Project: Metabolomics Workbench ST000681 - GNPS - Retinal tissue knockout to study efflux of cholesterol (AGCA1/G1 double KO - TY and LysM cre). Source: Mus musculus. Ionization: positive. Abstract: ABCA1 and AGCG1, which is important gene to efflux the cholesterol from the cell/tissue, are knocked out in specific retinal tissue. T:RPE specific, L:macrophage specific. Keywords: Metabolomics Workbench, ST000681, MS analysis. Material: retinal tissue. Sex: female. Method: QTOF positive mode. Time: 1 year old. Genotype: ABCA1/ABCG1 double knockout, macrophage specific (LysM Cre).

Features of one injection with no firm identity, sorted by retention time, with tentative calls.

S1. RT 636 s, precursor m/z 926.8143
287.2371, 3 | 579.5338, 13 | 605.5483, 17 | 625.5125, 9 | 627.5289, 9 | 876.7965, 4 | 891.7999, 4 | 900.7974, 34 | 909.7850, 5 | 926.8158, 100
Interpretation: Tentative composition C59H108NO6+.

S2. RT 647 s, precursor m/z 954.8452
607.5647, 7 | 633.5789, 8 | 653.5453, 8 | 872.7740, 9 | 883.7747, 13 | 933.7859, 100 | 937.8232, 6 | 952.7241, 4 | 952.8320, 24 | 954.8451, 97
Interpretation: Ion formula C61H112NO6+; adduct and structure open.

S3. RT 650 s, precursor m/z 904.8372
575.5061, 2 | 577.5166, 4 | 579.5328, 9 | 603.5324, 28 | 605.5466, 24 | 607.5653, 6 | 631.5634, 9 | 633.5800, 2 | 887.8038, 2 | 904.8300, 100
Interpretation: Tentative composition C57H110NO6+. A better scan would help confirm this.

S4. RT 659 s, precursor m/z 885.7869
579.5345, 23 | 593.5470, 5 C36H74NaO4+ | 601.5151, 1 C37H70NaO4+ | 607.5662, 9 | 871.7725, 2 C54H104NaO6+ (loss of CH2) | 880.8330, 31 | 882.9595, 1 | 885.7863, 100 C55H106NaO6+ precursor
Interpretation: Ion formula C55H106NaO6+; adduct and structure open. Class: Glycerolipids.

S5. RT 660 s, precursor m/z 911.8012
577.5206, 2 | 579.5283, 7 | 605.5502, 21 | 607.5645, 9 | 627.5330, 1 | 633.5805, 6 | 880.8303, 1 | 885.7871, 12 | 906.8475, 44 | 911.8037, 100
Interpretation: Ion formula C57H108NaO6+; adduct and structure open. This ion alone may not settle the call.

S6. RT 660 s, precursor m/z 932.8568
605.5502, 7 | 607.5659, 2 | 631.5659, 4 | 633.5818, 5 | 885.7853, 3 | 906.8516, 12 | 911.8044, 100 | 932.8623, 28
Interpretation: Ion formula C59H114NO6+; adduct and structure open. Some main peaks are unassigned, so the spectrum may be mixed.

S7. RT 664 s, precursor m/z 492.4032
60.0837, 2 | 102.1288, 100 C6H16N+ | 371.3565, 52 C26H45N+• | 478.2306, 2 | 478.3861, 68 | 492.3996, 16
Interpretation: Tentative composition C30H54NO4+.

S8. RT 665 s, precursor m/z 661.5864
161.1315, 2 | 243.2107, 2 | 293.2451, 6 C17H34NaO2+ | 369.3522, 84 | 371.3572, 3 | 478.3908, 7 | 492.4058, 3 | 656.6360, 11 | 661.5889, 100 C44H78NaO2+ precursor
Interpretation: Likely the lipid CE 17:0 (C44H78O2, [M+Na]+). This ion alone may not settle the call.

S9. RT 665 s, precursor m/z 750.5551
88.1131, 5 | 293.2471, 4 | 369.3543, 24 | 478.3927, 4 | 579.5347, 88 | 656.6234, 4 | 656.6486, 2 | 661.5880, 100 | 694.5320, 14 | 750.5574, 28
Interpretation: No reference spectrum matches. Ranked ion formulas (unconfirmed): C40H82NO7P2+ (94% of fragment height). If right, neutral C40H81NO7P2, [M+H]+. Assuming C40H82NO7P2+: assigned ions: 694.5320 C37H78NO6P2+, 579.5347 C37H71O4+, 369.3543 C27H45+, 88.1131 C5H14N+.

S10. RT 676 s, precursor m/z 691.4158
301.1411, 34 C16H22NaO4+ | 413.2662, 100 C24H38NaO4+ | 691.4136, 28 C40H60NaO8+ precursor
Interpretation: Tentative composition C40H60NaO8+.

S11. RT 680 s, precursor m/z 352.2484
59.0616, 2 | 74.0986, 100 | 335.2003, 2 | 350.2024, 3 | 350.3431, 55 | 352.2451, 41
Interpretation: Tentative composition C20H34NO4+. A better scan would help confirm this. Some main peaks are unassigned, so the spectrum may be mixed.

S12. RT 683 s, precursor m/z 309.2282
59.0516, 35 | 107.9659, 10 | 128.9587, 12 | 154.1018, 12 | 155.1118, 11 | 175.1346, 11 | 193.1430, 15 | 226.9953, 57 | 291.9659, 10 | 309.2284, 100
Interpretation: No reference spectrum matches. No formula scored well.

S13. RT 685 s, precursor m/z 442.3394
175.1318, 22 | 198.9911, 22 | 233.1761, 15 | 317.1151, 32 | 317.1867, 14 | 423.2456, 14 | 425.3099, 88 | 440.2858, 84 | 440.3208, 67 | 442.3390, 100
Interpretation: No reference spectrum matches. No formula scored well.

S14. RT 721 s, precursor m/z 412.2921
59.0522, 7 | 87.0454, 4 | 88.1128, 2 | 175.1336, 11 C9H19O3+ | 203.1282, 5 C10H19O4+ | 233.1744, 6 C12H25O4+ | 367.2709, 6 C18H39O7+ (loss of CH3NO) | 371.1634, 17 | 395.2651, 68 C19H39O8+ (loss of NH3) | 412.2900, 100 C19H42NO8+ precursor
Interpretation: Tentative composition C19H42NO8+.
Ranked candidates for C19H38O8 [M+NH4]+: CC(O)COC(C)COC(C)COC(C)COC(C)COC(C)COC=O (in silico): 0.12; something else: 0.88

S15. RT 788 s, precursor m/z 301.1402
57.0734, 2 | 128.0596, 3 | 149.0238, 21 C8H5O3+ | 205.0167, 3 | 205.0854, 4 | 239.2366, 2 | 283.1754, 3 | 284.2634, 2 | 284.2965, 15 | 301.1399, 100 C16H22NaO4+ precursor
Interpretation: Tentatively Dibutyl phthalate, CCCCOC(=O)c1ccccc1C(=O)OCCCC or a related isomer (C16H22O4, [M+Na]+). Class: Benzene and substituted derivatives.
Ranked candidates for C16H22O4 [M+Na]+: Dibutyl phthalate, CCCCOC(=O)c1ccccc1C(=O)OCCCC: 0.26; Diisobutyl phthalate, CC(C)COC(=O)c1ccccc1C(=O)OCC(C)C: 0.14; Dibutyl terephthalate, CCCCOC(=O)c1ccc(C(=O)OCCCC)cc1: 0.13; bis(2-methylpropyl) benzene-1,4-dicarboxylate, CC(C)COC(=O)c1ccc(C(=O)OCC(C)C)cc1: 0.04; dibutyl benzene-1,3-dicarboxylate, CCCCOC(=O)c1cccc(C(=O)OCCCC)c1: 0.03; something else: 0.40

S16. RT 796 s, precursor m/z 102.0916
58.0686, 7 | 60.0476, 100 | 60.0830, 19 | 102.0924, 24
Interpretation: Tentative composition C5H12NO+. Some main peaks are unassigned, so the spectrum may be mixed.

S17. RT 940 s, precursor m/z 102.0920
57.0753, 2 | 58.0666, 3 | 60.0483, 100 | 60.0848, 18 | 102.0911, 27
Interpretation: Tentative composition C5H12NO+. Some main peaks are unassigned, so the spectrum may be mixed.
